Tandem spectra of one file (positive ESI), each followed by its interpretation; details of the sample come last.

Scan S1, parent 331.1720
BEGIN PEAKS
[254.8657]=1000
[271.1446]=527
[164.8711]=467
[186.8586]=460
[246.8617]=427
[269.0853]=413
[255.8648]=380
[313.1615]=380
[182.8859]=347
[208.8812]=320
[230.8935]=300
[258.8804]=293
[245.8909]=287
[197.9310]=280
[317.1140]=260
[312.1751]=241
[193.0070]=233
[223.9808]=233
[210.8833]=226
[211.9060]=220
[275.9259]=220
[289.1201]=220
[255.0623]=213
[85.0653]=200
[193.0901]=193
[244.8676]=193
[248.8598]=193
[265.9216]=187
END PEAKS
Mass differences fit H2O to 313.1615. tR 27 s.

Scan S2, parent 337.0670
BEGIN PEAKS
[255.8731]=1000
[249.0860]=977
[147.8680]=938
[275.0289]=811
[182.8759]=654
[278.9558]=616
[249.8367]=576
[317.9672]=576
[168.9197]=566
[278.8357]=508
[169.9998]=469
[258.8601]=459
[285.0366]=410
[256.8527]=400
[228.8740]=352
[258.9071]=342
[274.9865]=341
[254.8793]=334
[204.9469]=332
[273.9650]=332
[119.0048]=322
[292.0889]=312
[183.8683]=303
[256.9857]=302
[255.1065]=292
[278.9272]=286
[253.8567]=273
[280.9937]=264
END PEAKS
Likely inorganic or metal-containing ion. Estimated probability 0.65. tR 28 s.

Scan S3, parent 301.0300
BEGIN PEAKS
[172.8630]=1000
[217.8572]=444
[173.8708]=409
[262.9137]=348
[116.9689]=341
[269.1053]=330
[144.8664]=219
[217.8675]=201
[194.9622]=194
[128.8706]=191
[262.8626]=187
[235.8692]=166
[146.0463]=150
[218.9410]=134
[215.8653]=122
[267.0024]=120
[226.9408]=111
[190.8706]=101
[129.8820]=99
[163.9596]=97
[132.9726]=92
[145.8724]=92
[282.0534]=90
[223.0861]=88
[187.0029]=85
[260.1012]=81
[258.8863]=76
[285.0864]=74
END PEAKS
Likely inorganic or metal-containing ion. Estimated probability 0.65. tR 28 s.

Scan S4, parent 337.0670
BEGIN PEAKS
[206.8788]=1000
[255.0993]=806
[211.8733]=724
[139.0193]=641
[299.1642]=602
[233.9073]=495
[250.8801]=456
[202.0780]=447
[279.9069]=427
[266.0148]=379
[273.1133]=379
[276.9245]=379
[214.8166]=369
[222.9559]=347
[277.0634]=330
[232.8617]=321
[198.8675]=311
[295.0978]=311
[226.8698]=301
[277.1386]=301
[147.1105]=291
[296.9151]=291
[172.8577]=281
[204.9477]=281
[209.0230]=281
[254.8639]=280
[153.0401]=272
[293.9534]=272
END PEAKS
Likely inorganic or metal-containing ion. Estimated probability 0.65. tR 28 s.

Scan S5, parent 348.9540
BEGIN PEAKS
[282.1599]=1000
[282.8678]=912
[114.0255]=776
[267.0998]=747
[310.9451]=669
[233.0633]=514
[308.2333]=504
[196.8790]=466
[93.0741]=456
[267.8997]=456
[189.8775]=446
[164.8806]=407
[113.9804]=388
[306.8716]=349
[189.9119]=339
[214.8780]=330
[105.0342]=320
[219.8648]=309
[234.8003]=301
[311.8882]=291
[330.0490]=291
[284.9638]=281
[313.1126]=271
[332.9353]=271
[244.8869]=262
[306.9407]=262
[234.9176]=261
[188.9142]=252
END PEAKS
Likely inorganic or metal-containing ion. Estimated probability 0.65. tR 30 s.

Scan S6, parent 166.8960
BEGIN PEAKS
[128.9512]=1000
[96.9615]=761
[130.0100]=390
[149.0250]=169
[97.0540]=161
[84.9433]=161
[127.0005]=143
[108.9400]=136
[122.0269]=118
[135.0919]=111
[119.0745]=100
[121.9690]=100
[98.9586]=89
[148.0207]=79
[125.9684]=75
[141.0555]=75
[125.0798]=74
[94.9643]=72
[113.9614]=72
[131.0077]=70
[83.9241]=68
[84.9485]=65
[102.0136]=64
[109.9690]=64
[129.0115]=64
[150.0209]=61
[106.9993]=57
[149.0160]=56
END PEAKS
No annotation. tR 30 s.

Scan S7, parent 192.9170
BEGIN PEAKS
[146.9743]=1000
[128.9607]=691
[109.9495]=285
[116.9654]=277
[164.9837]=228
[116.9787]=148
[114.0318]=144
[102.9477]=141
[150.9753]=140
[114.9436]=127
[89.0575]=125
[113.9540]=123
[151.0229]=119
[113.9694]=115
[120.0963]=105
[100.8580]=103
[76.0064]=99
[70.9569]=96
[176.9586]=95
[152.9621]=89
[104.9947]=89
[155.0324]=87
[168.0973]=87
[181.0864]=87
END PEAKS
Likely inorganic or metal-containing ion. Estimated probability 0.65. tR 31 s.

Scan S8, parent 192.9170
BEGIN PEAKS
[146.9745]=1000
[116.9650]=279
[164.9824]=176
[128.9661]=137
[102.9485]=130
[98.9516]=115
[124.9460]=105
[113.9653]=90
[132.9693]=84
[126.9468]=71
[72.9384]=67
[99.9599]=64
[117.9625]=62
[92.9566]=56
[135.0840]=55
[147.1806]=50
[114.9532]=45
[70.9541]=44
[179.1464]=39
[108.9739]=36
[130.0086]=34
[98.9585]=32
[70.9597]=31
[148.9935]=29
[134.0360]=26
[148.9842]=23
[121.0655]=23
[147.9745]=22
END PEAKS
Likely inorganic or metal-containing ion. Estimated probability 0.80. tR 31 s.

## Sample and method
MS platform: Xevo TQ MS
Sample: run type: blank
Project: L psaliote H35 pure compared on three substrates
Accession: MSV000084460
